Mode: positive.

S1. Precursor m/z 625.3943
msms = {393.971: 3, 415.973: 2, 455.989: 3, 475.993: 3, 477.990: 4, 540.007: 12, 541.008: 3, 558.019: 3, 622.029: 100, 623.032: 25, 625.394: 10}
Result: Tentative composition C34H57O10+. The call may need more than this one scan. Some main peaks are unassigned, so the spectrum may be mixed. RT 8.1 min.

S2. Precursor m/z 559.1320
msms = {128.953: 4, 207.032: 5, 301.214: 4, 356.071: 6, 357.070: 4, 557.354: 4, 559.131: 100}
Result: Likely siloxane background ion. A better scan would help confirm this. RT 8.2 min.

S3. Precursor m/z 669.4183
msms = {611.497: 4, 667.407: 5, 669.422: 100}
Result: Ion formula C34H62NaO11+; adduct and structure open. Another ion of the same compound would help confirm this. RT 8.7 min.

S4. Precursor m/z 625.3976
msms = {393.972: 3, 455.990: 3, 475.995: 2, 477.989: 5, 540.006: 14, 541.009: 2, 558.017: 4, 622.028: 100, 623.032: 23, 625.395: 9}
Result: Tentative composition C32H58NaO10+. Another ion of the same compound would help confirm this. Some main peaks are unassigned, so the spectrum may be mixed. RT 9.2 min.

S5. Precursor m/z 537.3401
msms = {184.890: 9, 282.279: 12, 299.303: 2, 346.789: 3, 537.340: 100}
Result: Ion formula C28H50NaO8+; adduct and structure open. Another ion of the same compound would help confirm this. RT 9.2 min.

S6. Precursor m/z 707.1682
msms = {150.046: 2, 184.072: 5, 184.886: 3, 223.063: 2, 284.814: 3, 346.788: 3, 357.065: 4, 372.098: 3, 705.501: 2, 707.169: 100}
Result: Likely siloxane background ion. A better scan would help confirm this. RT 9.3 min.

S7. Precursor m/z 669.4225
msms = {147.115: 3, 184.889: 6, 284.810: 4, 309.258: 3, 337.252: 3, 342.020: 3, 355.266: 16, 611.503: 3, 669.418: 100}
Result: Ion formula C34H62NaO11+; adduct and structure open. Another ion of the same compound would help confirm this. RT 9.4 min.

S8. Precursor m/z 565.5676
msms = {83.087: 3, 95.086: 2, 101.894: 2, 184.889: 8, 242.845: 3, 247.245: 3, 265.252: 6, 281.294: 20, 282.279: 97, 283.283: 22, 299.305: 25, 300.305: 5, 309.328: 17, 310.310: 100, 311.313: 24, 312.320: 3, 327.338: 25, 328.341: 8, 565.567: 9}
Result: Peaks explained: 327.338 C20H43N2O+, 310.310 C20H40NO+, 309.328 C20H41N2+, 299.305 C18H39N2O+, 282.279 C18H36NO+, 281.294 C18H37N2+. [M+H]+ of C36H72N2O2; probably N-[2-(hexadecanoylamino)ethyl]octadecanamide, CCCCCCCCCCCCCCCCCC(=O)NCCNC(=O)CCCCCCCCCCCCCCC or a near isomer. Likely class: Fatty Acyls. RT 9.4 min.
Chance of each structure for C36H72N2O2 [M+H]+: 0.73 N-[2-(hexadecanoylamino)ethyl]octadecanamide, CCCCCCCCCCCCCCCCCC(=O)NCCNC(=O)CCCCCCCCCCCCCCC | 0.27 none of these

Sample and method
Source: Homo sapiens
Instrument: maXis
Study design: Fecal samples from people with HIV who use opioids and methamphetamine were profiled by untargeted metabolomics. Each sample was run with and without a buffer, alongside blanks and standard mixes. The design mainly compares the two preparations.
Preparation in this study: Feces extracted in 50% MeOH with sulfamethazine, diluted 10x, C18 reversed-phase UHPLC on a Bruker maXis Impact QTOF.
This injection: material: feces; treatment: no buffer; method: C18 RP-UHPLC, Bruker maXis Impact; extract: 50% methanol; clinical group: HIV infection with opioid and methamphetamine addiction
Data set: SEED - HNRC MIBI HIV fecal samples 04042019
Tags: CMI, SEED, HIV, fecal, Human
MassIVE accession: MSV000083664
